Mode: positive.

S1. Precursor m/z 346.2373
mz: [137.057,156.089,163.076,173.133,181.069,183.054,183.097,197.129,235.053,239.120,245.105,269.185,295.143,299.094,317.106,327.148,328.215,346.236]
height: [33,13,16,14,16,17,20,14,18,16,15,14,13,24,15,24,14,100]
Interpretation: Best ion formula, uncertain: C21H32NO3+. Much of the strong signal is not assigned to this ion. Observed at 205 s.

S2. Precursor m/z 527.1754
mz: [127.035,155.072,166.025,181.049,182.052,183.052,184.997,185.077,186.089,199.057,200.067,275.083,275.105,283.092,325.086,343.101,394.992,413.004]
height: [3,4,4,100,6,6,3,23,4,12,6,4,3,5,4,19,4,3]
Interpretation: Ion C24H31O13+, likely [M+H]+ of C24H30O13; structure open. This scan alone may not settle the call. Estimated probability 0.75. Observed at 205 s.
Ranked candidates for C24H30O13 [M+H]+: COc1cc(C(=O)OCC2OC(Oc3cc(OC)c(OC)c(OC)c3)C(O)C(O)C2O)cc(OC)c1O 16%; other 84%
Peak assignments: 181.049 C9H9O4+; 343.101 C15H19O9+

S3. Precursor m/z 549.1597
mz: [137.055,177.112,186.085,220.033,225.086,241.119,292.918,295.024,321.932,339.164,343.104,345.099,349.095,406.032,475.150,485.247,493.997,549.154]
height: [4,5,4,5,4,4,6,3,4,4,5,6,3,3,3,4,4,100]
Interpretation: Best ion formula, uncertain: C24H30NaO13+. This scan alone may not settle the call. Observed at 206 s.

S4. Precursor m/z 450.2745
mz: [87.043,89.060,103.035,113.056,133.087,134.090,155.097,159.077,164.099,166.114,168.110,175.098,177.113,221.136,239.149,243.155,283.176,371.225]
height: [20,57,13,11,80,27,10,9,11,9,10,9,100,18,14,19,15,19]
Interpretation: Fragments with one fitting formula: 89.060 C4H9O2+, 87.043 C4H7O2+. Formula: undetermined. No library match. Observed at 210 s.

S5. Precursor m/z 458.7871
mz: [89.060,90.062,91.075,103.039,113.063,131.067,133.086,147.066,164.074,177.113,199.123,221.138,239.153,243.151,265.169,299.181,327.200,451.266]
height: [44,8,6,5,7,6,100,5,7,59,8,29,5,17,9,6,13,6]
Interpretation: Fragments with one fitting formula: 103.039 C4H7O3+, 91.075 C4H11O2+, 89.060 C4H9O2+. Formula: undetermined. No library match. Observed at 211 s.

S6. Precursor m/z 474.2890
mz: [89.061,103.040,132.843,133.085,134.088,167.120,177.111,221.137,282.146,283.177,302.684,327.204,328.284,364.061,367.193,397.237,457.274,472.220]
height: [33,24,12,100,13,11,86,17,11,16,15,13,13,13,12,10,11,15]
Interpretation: Best ion formula, uncertain: C20H44NO11+. Another ion of the same compound would help confirm this. Observed at 212 s.

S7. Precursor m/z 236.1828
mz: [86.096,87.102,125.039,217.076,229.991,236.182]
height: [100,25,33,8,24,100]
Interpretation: Ion C14H23N2O+, likely [M+H]+ of C14H22N2O; structure open. The selected precursor is its M+1 isotope peak. Estimated probability 0.91. Observed at 212 s.

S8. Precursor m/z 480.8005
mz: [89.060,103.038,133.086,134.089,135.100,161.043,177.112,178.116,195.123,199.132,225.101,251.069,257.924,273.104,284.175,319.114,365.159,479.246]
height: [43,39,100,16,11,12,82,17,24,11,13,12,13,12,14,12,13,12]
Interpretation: Fragments with one fitting formula: 135.100 C6H15O3+, 103.038 C4H7O3+, 89.060 C4H9O2+. Formula: undetermined. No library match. Observed at 213 s.

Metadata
Species: Homo sapiens
Acquired on: maXis
Preparation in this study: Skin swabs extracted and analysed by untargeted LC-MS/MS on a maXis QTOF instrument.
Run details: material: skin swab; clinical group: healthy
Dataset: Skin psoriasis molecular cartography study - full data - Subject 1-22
Tags: Skin, Psoriasis
